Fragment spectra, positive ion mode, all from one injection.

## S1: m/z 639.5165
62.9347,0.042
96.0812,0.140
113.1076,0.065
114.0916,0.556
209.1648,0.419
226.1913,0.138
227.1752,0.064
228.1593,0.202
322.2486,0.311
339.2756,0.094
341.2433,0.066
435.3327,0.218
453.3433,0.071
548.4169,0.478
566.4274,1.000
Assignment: By mass alone: 114.0916 C6H12NO+, 113.1076 C6H13N2+, 96.0812 C6H10N+. Retention 260 s.

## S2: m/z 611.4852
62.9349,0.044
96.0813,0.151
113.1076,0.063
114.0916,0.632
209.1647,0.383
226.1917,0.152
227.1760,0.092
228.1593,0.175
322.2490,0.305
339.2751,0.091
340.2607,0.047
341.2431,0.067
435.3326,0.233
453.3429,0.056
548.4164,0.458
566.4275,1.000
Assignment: By mass alone: 114.0916 C6H12NO+, 113.1076 C6H13N2+, 96.0813 C6H10N+. Retention 260 s.

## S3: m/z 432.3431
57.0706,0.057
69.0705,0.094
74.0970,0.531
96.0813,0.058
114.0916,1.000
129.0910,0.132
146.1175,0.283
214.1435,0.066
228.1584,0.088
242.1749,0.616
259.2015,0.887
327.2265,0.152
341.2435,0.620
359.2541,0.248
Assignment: By mass alone: 146.1175 C7H16NO2+, 129.0910 C7H13O2+, 114.0916 C6H12NO+, 96.0813 C6H10N+, 74.0970 C4H12N+, 69.0705 C5H9+, 57.0706 C4H9+. Candidate ion formulas, none certain: C22H46N3O5+, score 0.46. Retention 261 s.

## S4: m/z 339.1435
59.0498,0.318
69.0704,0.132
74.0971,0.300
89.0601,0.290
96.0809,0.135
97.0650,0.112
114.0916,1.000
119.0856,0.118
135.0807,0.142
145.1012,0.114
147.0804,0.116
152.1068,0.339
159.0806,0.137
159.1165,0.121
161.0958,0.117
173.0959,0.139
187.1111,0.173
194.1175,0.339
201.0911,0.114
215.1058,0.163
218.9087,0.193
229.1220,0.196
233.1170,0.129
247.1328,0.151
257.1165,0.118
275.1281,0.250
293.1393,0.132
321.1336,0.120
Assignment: C17H23O7+; most likely C17H22O7 as [M+H]+. No structure assigned. Retention 261 s.
Fragment ions: 59.0498 = C3H7O+; 69.0704 = C5H9+; 89.0601 = C4H9O2+; 97.0650 = C6H9O+; 119.0856 = C9H11+; 135.0807 = C9H11O+; 145.1012 = C11H13+; 147.0804 = C10H11O+; 159.0806 = C11H11O+; 159.1165 = C12H15+; 161.0958 = C11H13O+; 173.0959 = C12H13O+; 201.0911 = C13H13O2+; 229.1220 = C15H17O2+; 233.1170 = C14H17O3+; 247.1328 = C15H19O3+; 275.1281 = C16H19O4+; 293.1393 = C16H21O5+; 321.1336 = C17H21O6+

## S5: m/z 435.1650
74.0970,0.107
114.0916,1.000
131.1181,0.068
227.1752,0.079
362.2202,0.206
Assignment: Ion formula probably C22H27O9+. This scan alone may not settle the call. Some main peaks are unassigned, so the spectrum may be mixed. Retention 262 s.

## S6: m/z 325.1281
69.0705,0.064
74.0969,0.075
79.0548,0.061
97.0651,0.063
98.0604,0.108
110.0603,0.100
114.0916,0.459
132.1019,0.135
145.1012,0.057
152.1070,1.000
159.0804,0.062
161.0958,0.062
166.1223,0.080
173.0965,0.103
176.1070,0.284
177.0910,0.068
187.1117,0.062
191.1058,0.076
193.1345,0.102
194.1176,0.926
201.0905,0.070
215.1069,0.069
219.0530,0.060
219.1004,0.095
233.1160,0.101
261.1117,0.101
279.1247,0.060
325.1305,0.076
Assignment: The ion is C16H21O7+. This scan alone may not settle the call. Some main peaks are unassigned, so the spectrum may be mixed. Retention 263 s.

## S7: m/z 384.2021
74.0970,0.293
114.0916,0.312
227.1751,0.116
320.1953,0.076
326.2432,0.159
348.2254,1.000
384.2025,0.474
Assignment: Ion formula probably C19H30NO7+. This scan alone may not settle the call. Some main peaks are unassigned, so the spectrum may be mixed. Retention 263 s.

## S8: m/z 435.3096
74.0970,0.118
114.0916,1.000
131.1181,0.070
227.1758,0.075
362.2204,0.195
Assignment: By mass alone: 131.1181 C6H15N2O+, 114.0916 C6H12NO+, 74.0970 C4H12N+. Retention 264 s.

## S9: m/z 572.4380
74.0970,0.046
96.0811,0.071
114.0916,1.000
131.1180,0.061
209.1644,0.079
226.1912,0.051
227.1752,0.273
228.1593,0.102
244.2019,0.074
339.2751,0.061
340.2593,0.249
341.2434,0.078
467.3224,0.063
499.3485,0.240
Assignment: Ion formula probably C29H58N5O6+. This ion alone may not settle the call. Retention 264 s.
Fragment ions: 74.0970 = C4H12N+; 96.0811 = C6H10N+; 114.0916 = C6H12NO+; 131.1180 = C6H15N2O+; 226.1912 = C12H24N3O+; 227.1752 = C12H23N2O2+; 228.1593 = C12H22NO3+; 244.2019 = C12H26N3O2+; 340.2593 = C18H34N3O3+

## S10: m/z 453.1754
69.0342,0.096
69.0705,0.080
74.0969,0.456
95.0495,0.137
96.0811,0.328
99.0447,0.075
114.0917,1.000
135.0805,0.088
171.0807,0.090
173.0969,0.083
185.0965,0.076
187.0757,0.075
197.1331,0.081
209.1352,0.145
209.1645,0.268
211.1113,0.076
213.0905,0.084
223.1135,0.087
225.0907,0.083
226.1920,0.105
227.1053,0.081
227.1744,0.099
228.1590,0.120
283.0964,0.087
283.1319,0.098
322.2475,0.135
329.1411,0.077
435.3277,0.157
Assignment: Ion formula probably C22H29O10+. This scan alone may not settle the call. Some main peaks are unassigned, so the spectrum may be mixed. Retention 267 s.

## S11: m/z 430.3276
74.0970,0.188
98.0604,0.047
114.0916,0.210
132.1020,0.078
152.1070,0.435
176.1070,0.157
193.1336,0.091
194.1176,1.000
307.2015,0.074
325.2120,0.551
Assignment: Candidate ion formulas, none certain: C22H44N3O5+, score 0.80. If right, neutral C22H43N3O5, [M+H]+. Under C22H44N3O5+: assigned ions: 194.1176 C11H16NO2+, 193.1336 C11H17N2O+, 176.1070 C11H14NO+, 152.1070 C9H14NO+, 132.1020 C6H14NO2+, 114.0916 C6H12NO+, 98.0604 C5H8NO+, 74.0970 C4H12N+. Retention 270 s.

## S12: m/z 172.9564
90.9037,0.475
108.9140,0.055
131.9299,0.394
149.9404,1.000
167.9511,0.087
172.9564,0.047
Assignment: Reads as inorganic or metal-containing ion. Retention 271 s.

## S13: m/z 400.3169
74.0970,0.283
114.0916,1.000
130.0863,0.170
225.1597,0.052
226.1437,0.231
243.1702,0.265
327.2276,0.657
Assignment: Ion formula probably C21H42N3O4+. Retention 272 s.
Fragment ions: 74.0970 = C4H12N+; 114.0916 = C6H12NO+; 130.0863 = C6H12NO2+; 225.1597 = C12H21N2O2+; 226.1437 = C12H20NO3+; 243.1702 = C12H23N2O3+

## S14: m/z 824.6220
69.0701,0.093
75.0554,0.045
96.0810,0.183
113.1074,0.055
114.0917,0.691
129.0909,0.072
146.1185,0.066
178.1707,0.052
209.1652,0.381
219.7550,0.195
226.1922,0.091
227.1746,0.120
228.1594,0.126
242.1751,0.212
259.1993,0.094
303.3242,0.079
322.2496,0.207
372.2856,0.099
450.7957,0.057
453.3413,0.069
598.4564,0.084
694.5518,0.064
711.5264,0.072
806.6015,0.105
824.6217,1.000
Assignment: Ion formula probably C43H82N7O8+. Retention 272 s.
Fragment ions: 69.0701 = C5H9+; 75.0554 = C2H7N2O+; 96.0810 = C6H10N+; 113.1074 = C6H13N2+; 114.0917 = C6H12NO+; 129.0909 = C7H13O2+; 146.1185 = C7H16NO2+; 209.1652 = C12H21N2O+; 226.1922 = C12H24N3O+; 228.1594 = C12H22NO3+; 242.1751 = C13H24NO3+; 303.3242 = C15H39N6+; 322.2496 = C18H32N3O2+; 453.3413 = C19H45N6O6+; 598.4564 = C31H60N5O6+; 824.6217 = C43H82N7O8+ precursor
Ranked candidates for C43H81N7O8 [M+H]+: COC(=O)CCCCCNC(=O)CCCCCNC(=O)CCCCCNC(=O)CCCCCNC(=O)CCCCCNC(=O)CCCCCNC(=O)CCCCCN (in silico): 10%; not listed: 90%

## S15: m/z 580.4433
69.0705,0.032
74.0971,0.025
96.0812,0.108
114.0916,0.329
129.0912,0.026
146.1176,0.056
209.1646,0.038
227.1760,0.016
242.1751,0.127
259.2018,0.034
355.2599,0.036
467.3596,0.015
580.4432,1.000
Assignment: By mass alone: 146.1176 C7H16NO2+, 129.0912 C7H13O2+, 114.0916 C6H12NO+, 96.0812 C6H10N+, 74.0971 C4H12N+, 69.0705 C5H9+. Retention 273 s.

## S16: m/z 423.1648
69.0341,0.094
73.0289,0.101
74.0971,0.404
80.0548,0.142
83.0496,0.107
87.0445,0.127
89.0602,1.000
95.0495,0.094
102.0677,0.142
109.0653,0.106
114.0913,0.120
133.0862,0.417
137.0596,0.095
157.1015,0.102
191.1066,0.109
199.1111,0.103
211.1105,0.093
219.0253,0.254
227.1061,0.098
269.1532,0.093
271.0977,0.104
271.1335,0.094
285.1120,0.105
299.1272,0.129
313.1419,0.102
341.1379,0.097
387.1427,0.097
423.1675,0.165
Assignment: Ion formula probably C21H27O9+. Retention 273 s.
Fragment ions: 69.0341 = C4H5O+; 73.0289 = C3H5O2+; 83.0496 = C5H7O+; 87.0445 = C4H7O2+; 89.0602 = C4H9O2+; 95.0495 = C6H7O+; 109.0653 = C7H9O+; 133.0862 = C6H13O3+; 137.0596 = C8H9O2+; 157.1015 = C12H13+; 191.1066 = C12H15O2+; 271.0977 = C16H15O4+; 271.1335 = C17H19O3+; 285.1120 = C17H17O4+; 423.1675 = C21H27O9+ precursor

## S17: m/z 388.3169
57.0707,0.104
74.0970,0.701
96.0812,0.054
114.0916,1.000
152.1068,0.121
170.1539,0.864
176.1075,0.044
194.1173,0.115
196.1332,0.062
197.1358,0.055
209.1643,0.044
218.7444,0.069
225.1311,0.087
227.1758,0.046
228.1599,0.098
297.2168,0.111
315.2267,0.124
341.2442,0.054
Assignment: Ion formula probably C20H42N3O4+. Retention 274 s.
Fragment ions: 57.0707 = C4H9+; 74.0970 = C4H12N+; 96.0812 = C6H10N+; 114.0916 = C6H12NO+; 152.1068 = C9H14NO+; 170.1539 = C10H20NO+; 176.1075 = C11H14NO+; 194.1173 = C11H16NO2+; 196.1332 = C11H18NO2+; 227.1758 = C12H23N2O2+; 228.1599 = C12H22NO3+

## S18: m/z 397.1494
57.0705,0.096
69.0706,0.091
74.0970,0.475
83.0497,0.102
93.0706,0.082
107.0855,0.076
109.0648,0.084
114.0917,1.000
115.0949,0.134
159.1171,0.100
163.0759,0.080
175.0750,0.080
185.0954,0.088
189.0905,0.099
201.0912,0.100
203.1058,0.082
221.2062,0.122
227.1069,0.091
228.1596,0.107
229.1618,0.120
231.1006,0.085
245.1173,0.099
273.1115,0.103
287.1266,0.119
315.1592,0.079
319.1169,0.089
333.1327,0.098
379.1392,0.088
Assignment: The ion is C19H25O9+. This scan alone may not settle the call. Some main peaks are unassigned, so the spectrum may be mixed. Retention 276 s.

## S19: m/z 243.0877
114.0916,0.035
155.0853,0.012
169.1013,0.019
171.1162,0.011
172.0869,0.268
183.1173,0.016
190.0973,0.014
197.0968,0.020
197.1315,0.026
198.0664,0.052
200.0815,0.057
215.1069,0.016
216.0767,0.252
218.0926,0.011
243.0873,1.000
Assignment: [M+H]+ of C12H10N4O2; best candidate, uncertain: lumichrome, Cc1cc2nc3[nH]c(=O)[nH]c(=O)c3nc2cc1C. Retention 277 s.
Fragment ions: 172.0869 = C10H10N3+; 198.0664 = C11H8N3O+; 200.0815 = C11H10N3O+; 216.0767 = C11H10N3O2+; 243.0873 = C12H11N4O2+ precursor
Ranked candidates for C12H10N4O2 [M+H]+: lumichrome, Cc1cc2nc3[nH]c(=O)[nH]c(=O)c3nc2cc1C: 67%; 8,9-dimethyl-1H-pyrimido[5,4-c]cinnoline-2,4-dione, Cc1cc2nnc3c(=O)[nH]c(=O)[nH]c3c2cc1C: 7%; not listed: 26%

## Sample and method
Source given for the study: environmental samples
MS platform: Q Exactive
Preparation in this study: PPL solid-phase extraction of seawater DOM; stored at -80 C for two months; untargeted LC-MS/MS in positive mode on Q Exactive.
Setting: shipboard incubation experiment
Time: start (T0)
Method: LC-MS/MS positive mode, Q Exactive
Depth: 5m
Material: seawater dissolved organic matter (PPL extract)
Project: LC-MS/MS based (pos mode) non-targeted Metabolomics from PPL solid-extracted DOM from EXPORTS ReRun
